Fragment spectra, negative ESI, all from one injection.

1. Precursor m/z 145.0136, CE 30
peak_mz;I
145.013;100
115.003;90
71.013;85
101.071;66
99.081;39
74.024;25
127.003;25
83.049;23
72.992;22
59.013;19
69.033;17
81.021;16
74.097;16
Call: Tentative composition C5H5O5-. Confidence 0.84. The spectrum may be mixed. Observed at 8.5 min.

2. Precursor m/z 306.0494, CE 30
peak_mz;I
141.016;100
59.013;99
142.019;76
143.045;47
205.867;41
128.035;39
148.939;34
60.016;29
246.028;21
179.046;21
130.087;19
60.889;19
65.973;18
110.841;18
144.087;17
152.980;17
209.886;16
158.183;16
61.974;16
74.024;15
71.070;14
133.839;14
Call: Tentative composition C9H13N3O7P-. The call may need more than this one scan. Observed at 8.6 min.

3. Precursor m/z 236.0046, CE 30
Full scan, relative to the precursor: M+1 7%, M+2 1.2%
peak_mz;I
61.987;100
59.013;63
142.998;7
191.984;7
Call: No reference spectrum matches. Formula candidates: C6H6NO9- (score 0.77, explains 71%); C7H10NO4S2- (score 0.22, explains 74%). Observed at 8.6 min.

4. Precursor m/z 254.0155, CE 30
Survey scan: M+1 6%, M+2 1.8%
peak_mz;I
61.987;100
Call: Tentative composition C6H8NO10-. Confidence 0.51. Observed at 8.5 min.

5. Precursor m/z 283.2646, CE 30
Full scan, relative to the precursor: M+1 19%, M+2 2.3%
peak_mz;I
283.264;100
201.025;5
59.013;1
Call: The ion is C18H35O2-. Observed at 8.5 min.

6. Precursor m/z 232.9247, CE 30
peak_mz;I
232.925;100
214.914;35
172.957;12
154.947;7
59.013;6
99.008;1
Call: Likely inorganic or metal-containing ion. Confidence 0.80. Observed at 8.4 min.

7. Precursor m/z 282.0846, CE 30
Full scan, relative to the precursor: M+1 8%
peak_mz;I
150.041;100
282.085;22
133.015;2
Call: Tentatively Guanosine, Nc1nc2c(ncn2C2OC(CO)C(O)C2O)c(=O)[nH]1 (C10H13N5O5, [M-H]-). Confidence 0.65. Observed at 8.5 min.
Candidates for C10H13N5O5 [M-H]-, with the chance of each: Guanosine, Nc1nc2c(ncn2C2OC(CO)C(O)C2O)c(=O)[nH]1 0.65; Crotonoside, Nc1nc(O)nc2c1ncn2C1OC(CO)C(O)C1O 0.06; not listed 0.29

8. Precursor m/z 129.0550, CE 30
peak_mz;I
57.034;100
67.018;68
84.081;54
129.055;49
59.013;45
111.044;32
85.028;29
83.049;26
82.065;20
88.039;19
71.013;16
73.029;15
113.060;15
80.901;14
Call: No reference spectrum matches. No formula scored well. Mass differences fit H2O to 111.044. The spectrum may be mixed. Observed at 8.4 min.

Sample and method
Sample origin: Mus musculus
Acquired on: Thermo Q Exactive HF-X Orbitrap
Method: HILIC negative mode
Genotype: wild type
Extract: acetonitrile/methanol/water 4/4/2
Material: Liver
Treatment: fed (control)
This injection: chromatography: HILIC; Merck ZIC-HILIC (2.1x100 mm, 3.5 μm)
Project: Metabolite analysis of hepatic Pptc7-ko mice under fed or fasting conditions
